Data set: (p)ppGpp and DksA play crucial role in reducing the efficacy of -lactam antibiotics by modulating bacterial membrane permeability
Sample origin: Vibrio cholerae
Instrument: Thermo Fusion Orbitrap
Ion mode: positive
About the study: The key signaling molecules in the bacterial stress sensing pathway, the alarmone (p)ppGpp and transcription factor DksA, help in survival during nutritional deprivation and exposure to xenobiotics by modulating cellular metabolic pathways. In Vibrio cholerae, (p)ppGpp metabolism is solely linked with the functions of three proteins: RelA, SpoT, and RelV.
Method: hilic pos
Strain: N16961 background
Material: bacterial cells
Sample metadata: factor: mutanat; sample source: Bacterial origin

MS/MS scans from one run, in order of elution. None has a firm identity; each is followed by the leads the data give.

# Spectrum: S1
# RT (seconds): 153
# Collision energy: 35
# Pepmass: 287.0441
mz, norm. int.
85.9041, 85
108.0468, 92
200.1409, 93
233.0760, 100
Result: Best ion formula, uncertain: C10H13N4O2S2+. What was isolated is the M+2 isotope of that ion.

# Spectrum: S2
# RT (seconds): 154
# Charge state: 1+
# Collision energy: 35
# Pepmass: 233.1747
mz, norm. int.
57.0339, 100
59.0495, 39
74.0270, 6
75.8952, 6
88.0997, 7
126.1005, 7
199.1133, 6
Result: Best ion formula, uncertain: C12H25O4+.
Assigned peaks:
  59.0495 C3H7O+ loss of C9H18O3
  57.0339 C3H5O+ loss of C9H20O3
Structure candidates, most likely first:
  Tetrapropylene glycol, CC(O)COC(C)COC(C)COC(C)CO as [M+H-H2O]+ (0.05)
  3-[3-(3-prop-2-enoxypropoxy)propoxy]propan-1-ol, C=CCOCCCOCCCOCCCO as [M+H]+ (0.05)
  CC=COC(C)COCC(C)OCC(C)O as [M+H]+ (in silico) (0.03)
  none of these (0.87)

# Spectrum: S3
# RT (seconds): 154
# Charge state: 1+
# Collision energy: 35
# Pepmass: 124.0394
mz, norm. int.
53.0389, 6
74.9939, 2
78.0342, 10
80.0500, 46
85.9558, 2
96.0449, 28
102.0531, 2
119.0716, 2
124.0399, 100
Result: [M+H]+ of C6H5NO2; probably nicotinic acid, O=C(O)c1cccnc1 or a near isomer. Likely class: Pyridines and derivatives.
Assigned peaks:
  124.0399 C6H6NO2+ precursor
  96.0449 C5H6NO+ loss of CO
  80.0500 C5H6N+ loss of CO2
  78.0342 C5H4N+ loss of CH2O2
  53.0389 C4H5+ loss of C2HNO2
Structure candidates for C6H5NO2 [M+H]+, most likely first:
  nicotinic acid, O=C(O)c1cccnc1 (0.47)
  Isonicotinic acid, O=C(O)c1ccncc1 (0.07)
  1,4-dihydrofuro[3,4-b]pyrrol-6-one, O=C1OCc2cc[nH]c21 (0.03)
  none of these (0.43)

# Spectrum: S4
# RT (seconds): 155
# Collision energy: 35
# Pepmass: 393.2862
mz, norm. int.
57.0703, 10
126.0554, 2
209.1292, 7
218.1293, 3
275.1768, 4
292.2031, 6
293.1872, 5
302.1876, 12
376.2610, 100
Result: [M+NH4]+ of C21H33N3O3; a weak lead is CC(C)(C)C(=O)Nc1cc(NC(=O)C(C)(C)C)cc(NC(=O)C(C)(C)C)c1 or something close to it. Likely class: Benzene and substituted derivatives.
Assigned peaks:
  376.2610 C21H34N3O3+ loss of NH3
  293.1872 C16H25N2O3+ loss of C5H12N2
  292.2031 C16H26N3O2+ loss of C5H11NO
  275.1768 C16H23N2O2+ loss of C5H14N2O
  209.1292 C11H17N2O2+ loss of C10H20N2O
  57.0703 C4H9+
Structure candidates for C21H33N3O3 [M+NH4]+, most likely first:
  CC(C)(C)C(=O)Nc1cc(NC(=O)C(C)(C)C)cc(NC(=O)C(C)(C)C)c1 (0.36)
  none of these (0.64)

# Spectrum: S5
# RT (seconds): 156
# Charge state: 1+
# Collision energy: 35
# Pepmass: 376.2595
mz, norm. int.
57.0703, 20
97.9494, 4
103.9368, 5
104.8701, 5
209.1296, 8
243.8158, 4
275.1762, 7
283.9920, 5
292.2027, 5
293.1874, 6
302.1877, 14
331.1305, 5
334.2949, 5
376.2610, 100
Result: Tentatively CC(C)(C)C(=O)Nc1cc(NC(=O)C(C)(C)C)cc(NC(=O)C(C)(C)C)c1 (C21H33N3O3, [M+H]+).
Assigned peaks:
  376.2610 C21H34N3O3+ precursor
  302.1877 C17H24N3O2+ loss of C4H10O
  293.1874 C16H25N2O3+ loss of C5H9N
  292.2027 C16H26N3O2+ loss of C5H8O
  275.1762 C16H23N2O2+ loss of C5H11NO
  209.1296 C11H17N2O2+ loss of C10H17NO
  57.0703 C4H9+
Structure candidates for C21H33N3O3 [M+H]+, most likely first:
  CC(C)(C)C(=O)Nc1cc(NC(=O)C(C)(C)C)cc(NC(=O)C(C)(C)C)c1 (0.70)
  none of these (0.30)

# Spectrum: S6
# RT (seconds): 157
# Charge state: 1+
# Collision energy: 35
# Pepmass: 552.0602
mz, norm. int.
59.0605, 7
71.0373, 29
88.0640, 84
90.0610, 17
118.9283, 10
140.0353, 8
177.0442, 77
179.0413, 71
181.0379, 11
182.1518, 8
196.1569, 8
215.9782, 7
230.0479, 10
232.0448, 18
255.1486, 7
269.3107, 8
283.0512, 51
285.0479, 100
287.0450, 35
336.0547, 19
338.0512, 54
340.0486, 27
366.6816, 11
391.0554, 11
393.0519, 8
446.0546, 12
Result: Unknown.

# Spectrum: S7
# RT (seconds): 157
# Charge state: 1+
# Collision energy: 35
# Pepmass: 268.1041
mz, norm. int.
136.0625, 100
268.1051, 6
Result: Likely Adenosine, Nc1ncnc2c1ncn2C1OC(CO)C(O)C1O (C10H13N5O4, [M+H]+). This scan alone may not settle the call.
Assigned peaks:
  268.1051 C10H14N5O4+ precursor
  136.0625 C5H6N5+ protonated adenine
Structure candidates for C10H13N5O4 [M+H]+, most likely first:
  Adenosine, Nc1ncnc2c1ncn2C1OC(CO)C(O)C1O (0.73)
  none of these (0.27)

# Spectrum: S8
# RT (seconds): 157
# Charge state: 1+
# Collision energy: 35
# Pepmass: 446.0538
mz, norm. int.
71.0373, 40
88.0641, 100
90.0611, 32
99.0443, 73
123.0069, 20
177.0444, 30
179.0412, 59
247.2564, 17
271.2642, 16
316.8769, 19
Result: Unknown.

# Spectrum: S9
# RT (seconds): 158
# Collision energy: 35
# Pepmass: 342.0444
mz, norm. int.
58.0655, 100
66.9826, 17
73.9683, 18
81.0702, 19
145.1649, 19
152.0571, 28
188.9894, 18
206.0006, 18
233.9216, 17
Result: Not annotated.

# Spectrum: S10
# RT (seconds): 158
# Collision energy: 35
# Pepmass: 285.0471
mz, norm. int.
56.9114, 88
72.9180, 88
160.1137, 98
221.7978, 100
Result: Best ion formula, uncertain: C10H13N4O2S2+. Some main peaks are unassigned, so the spectrum may be mixed.

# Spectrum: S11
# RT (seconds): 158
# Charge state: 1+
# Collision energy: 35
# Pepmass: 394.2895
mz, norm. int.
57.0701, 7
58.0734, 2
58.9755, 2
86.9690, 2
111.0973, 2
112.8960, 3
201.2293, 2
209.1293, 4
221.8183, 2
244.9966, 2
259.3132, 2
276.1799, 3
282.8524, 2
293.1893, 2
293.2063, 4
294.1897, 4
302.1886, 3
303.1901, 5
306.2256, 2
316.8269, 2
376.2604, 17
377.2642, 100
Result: Best ion formula, uncertain: C21H37N4O3+. What was isolated is the M+1 isotope of that ion.

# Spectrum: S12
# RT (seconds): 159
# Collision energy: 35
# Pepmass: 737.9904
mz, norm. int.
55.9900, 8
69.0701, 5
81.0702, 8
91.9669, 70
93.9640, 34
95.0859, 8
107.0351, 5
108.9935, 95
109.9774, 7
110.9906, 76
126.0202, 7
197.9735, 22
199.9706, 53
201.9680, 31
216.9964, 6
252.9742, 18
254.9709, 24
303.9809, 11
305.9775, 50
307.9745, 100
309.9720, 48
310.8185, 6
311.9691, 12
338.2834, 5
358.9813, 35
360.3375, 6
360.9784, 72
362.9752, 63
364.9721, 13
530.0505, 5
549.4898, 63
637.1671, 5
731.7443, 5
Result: No annotation.

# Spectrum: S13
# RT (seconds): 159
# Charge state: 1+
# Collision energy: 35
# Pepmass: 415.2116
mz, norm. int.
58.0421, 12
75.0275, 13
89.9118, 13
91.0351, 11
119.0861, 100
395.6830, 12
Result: Tentatively Schizandrin, COc1cc2c(c(OC)c1OC)-c1c(cc(OC)c(OC)c1OC)CC(C)(O)C(C)C2 (C24H32O7, [M+H-H2O]+).
Assigned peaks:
  119.0861 C9H11+
Structure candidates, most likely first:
  Schizandrin, COc1cc2c(c(OC)c1OC)-c1c(cc(OC)c(OC)c1OC)CC(C)(O)C(C)C2 as [M+H-H2O]+ (0.52)
  Dimethyldibenzylidene sorbitol, Cc1ccc(C2OC3COC(c4ccc(C)c(C)c4)OC3C(C(O)CO)O2)cc1C as [M+H]+ (0.08)
  CCc1ccc(C2OC3COC(c4ccc(CC)cc4)OC3C(C(O)CO)O2)cc1 as [M+H]+ (0.04)
  none of these (0.36)

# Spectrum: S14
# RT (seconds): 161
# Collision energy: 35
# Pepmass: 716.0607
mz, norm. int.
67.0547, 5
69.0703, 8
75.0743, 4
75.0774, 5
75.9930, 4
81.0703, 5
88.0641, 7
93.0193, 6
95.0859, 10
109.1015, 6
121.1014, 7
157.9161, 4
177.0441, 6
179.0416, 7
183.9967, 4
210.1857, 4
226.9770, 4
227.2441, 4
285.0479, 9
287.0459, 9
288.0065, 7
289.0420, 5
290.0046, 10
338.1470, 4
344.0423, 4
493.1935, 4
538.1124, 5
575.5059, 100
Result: Not annotated. The spectrum may be mixed.

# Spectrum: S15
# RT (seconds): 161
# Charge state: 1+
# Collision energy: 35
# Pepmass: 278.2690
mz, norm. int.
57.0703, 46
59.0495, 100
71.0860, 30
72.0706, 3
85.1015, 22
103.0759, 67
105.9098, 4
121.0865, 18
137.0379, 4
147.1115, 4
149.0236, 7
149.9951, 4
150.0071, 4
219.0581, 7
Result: [M+NH4]+ of C15H32O3; a weak lead is 1-[2-(2-methoxyethoxy)ethoxy]decane, CCCCCCCCCCOCCOCCOC or something close to it. Likely class: Organooxygen compounds.
Assigned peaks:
  121.0865 C5H13O3+ loss of C10H23N
  103.0759 C5H11O2+ loss of C10H25NO
  85.1015 C6H13+ loss of C9H23NO3
  71.0860 C5H11+
  59.0495 C3H7O+
  57.0703 C4H9+
Structure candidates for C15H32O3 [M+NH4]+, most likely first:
  1-[2-(2-methoxyethoxy)ethoxy]decane, CCCCCCCCCCOCCOCCOC (0.52)
  2-(1-decoxypropan-2-yloxy)ethanol, CCCCCCCCCCOCC(C)OCCO (0.04)
  none of these (0.44)

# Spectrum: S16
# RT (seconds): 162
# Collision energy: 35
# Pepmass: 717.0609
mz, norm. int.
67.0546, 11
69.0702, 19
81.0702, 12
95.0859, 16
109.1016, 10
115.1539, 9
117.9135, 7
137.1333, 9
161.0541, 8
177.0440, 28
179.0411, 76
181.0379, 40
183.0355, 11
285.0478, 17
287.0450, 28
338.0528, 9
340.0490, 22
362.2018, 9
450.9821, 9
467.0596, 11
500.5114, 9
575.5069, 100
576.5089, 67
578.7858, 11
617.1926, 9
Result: No confident match or formula. The spectrum may be mixed.
